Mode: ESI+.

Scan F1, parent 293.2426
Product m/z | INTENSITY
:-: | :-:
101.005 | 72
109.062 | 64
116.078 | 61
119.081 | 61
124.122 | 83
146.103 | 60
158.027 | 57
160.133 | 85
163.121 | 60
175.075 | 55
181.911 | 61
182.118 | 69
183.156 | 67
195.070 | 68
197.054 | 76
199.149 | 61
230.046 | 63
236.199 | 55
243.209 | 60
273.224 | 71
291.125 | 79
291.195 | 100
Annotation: Ion formula probably C14H33N2O4+. RT 267 s.

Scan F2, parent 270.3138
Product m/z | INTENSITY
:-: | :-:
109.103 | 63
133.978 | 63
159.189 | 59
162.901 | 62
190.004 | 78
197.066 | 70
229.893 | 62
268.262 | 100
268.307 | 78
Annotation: Ion formula probably C18H40N+. Possibly formed in the source. RT 569 s.

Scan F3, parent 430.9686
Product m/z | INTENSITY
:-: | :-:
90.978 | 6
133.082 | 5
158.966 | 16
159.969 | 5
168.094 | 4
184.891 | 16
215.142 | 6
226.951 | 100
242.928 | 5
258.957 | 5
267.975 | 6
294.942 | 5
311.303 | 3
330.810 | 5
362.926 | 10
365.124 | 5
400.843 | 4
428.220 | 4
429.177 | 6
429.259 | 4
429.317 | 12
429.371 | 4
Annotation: Likely inorganic or metal-containing ion. This scan alone may not settle the call. RT 644 s.

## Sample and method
Source: Cyanobacteria
Instrument: maXis
Preparation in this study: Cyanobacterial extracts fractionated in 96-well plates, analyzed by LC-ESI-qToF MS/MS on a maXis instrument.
Run details: method: LC-ESI-qToF MS/MS, maXis
Project: Cyanobacteria
